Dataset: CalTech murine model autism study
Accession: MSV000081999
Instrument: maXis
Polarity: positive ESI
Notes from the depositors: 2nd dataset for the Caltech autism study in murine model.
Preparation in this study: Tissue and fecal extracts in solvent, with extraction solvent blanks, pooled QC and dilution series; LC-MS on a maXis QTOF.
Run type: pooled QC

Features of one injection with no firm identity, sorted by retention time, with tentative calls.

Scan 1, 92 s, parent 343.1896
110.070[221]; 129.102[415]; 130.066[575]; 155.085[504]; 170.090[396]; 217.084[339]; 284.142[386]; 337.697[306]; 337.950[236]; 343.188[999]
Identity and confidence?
No annotation.

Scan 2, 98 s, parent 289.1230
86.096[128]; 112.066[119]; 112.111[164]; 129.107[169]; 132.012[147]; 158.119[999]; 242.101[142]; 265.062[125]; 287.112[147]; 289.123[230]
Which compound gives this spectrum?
Fragments with one fitting formula: 158.119 C8H16NO2+, 86.096 C5H12N+.

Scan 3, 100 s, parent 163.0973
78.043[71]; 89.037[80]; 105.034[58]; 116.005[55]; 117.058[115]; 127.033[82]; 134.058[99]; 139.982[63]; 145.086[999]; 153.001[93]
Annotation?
Candidate ion formulas, none certain: C7H15O4+, score 0.56. The first would be C7H14O4 as [M+H]+. Mass differences fit H2O to 145.086. Fragments with one fitting formula: 145.086 C7H13O3+.

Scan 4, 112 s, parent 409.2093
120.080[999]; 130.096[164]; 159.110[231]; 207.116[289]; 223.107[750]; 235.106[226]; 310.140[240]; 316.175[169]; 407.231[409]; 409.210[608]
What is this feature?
Best ion formula, uncertain: C19H29N4O6+.

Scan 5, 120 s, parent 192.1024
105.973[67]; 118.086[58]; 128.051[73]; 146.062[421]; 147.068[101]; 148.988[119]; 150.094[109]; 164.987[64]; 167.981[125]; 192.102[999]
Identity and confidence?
Best ion formula, uncertain: C11H14NO2+.

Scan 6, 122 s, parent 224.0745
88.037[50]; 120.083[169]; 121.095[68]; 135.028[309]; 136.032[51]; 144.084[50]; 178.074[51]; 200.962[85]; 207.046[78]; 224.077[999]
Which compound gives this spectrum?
No confident match or formula.

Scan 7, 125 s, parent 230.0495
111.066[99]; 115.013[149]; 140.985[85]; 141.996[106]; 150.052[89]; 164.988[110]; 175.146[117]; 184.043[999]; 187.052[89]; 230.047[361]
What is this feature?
Mass differences fit CH2O2 to 184.043.

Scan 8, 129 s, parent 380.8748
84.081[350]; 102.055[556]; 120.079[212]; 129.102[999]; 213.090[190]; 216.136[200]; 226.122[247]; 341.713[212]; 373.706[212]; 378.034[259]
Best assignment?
Fragments with one fitting formula: 102.055 C4H8NO2+, 84.081 C5H10N+.

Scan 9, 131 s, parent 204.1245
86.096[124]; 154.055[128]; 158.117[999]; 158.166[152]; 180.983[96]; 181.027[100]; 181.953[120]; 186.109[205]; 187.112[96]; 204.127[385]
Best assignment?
Best ion formula, uncertain: C9H18NO4+. This scan alone may not settle the call.

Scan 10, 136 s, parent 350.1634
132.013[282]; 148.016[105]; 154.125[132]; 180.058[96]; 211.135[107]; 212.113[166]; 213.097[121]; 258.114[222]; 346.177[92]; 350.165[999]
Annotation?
No confident match or formula.

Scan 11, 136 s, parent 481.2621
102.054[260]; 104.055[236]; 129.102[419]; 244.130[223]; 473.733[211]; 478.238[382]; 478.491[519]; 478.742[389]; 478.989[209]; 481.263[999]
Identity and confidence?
Unassigned.

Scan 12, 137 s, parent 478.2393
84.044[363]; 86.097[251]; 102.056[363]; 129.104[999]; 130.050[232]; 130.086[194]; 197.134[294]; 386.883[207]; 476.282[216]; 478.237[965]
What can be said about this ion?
Fragments with one fitting formula: 130.050 C5H8NO3+, 102.056 C4H8NO2+, 86.097 C5H12N+, 84.044 C4H6NO+.

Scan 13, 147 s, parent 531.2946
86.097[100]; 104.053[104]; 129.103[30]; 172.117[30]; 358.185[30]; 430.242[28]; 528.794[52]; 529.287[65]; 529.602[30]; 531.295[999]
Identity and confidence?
Fragments with one fitting formula: 129.103 C6H13N2O+, 86.097 C5H12N+.

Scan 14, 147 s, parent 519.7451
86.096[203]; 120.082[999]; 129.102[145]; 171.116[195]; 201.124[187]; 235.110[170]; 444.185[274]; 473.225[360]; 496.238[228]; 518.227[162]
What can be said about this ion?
Fragments with one fitting formula: 120.082 C8H10N+, 86.096 C5H12N+.

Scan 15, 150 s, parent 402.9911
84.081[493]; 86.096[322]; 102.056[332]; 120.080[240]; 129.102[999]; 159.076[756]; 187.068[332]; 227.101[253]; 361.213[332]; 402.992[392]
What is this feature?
Fragments with one fitting formula: 102.056 C4H8NO2+, 86.096 C5H12N+, 84.081 C5H10N+.

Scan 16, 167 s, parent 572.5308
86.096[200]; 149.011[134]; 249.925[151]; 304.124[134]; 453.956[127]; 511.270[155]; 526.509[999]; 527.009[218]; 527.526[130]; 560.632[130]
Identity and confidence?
Fragments with one fitting formula: 86.096 C5H12N+.

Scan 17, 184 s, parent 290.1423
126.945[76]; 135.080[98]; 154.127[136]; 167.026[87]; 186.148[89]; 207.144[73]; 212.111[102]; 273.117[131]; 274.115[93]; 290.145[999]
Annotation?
Mass differences fit NH3 to 273.117.

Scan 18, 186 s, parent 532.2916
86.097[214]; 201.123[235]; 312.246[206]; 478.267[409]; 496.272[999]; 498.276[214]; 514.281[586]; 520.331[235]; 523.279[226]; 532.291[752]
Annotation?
Best ion formula, uncertain: C29H42NO8+.

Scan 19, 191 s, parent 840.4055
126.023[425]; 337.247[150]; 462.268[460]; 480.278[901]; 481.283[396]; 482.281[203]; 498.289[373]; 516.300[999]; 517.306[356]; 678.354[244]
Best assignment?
Mass differences fit C6H10O5 to 678.354, C12H20O10 to 516.300.

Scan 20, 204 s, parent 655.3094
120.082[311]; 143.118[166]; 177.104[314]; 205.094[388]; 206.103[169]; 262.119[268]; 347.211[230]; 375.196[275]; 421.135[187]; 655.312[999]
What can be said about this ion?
Best ion formula, uncertain: C32H43N6O9+.
Ranked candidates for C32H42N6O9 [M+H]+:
- 0.34 CC(C)CC(NC(=O)CNC(=O)C(Cc1ccccc1)NC(=O)CN)C(=O)NC(Cc1ccccc1)C(=O)NC(CC(=O)O)C(=O)O
- 0.05 CC(C)C(NC(=O)C(Cc1ccccc1)NC(=O)C(CCC(=O)O)NC(=O)C(N)Cc1ccccc1)C(=O)NCC(=O)NCC(=O)O
- 0.03 CCC(C)C(NC(=O)C(Cc1ccccc1)NC(=O)C(N)CC(N)=O)C(=O)NC(Cc1ccccc1)C(=O)NC(CC(=O)O)C(=O)O (in silico)
- 0.58 other

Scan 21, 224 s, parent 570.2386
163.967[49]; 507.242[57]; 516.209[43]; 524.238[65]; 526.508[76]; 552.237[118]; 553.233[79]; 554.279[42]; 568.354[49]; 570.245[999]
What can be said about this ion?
Mass differences fit 3 H2O to 516.209.

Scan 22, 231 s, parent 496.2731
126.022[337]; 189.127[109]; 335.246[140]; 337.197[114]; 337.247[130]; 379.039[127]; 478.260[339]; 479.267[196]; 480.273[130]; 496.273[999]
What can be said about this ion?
Ion formula C26H42NO6S+; adduct and structure open. This scan alone may not settle the call.

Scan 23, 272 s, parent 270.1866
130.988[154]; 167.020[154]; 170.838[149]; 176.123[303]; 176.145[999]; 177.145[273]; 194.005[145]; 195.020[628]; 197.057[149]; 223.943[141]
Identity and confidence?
Best ion formula, uncertain: C18H24NO+. This scan alone may not settle the call.

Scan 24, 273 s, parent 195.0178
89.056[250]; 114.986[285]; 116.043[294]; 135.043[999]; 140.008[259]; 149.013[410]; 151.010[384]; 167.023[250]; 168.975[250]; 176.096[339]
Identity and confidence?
Mass differences fit CO to 167.023, CH2O2 to 149.013.

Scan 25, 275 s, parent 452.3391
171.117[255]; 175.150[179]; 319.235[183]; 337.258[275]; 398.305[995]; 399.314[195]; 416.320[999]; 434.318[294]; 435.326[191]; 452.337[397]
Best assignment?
Best ion formula, uncertain: C26H46NO5+. This scan alone may not settle the call.

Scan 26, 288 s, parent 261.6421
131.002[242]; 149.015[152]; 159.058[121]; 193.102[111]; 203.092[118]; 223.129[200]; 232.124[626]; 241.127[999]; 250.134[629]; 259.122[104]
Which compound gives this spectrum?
Unassigned.

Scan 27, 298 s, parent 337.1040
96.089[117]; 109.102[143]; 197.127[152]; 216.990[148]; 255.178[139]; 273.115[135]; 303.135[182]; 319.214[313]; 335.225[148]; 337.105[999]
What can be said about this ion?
Fragments with one fitting formula: 109.102 C8H13+.

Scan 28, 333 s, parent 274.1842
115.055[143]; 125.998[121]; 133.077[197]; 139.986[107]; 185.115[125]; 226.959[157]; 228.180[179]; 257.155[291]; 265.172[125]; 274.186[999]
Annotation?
Mass differences fit CH2O2 to 228.180.

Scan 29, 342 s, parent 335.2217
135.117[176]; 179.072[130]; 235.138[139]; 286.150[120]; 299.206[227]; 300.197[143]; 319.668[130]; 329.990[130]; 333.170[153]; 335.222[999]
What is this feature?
Best ion formula, uncertain: C20H31O4+.

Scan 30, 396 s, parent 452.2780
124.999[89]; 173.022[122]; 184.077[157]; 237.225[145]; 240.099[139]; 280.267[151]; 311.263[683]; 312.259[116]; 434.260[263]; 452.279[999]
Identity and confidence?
Peaks explained: 184.077 C12H10NO+, 173.022 C3H10O6P+, 124.999 C2H6O4P+. Best ion formula, uncertain: C21H43NO7P+.
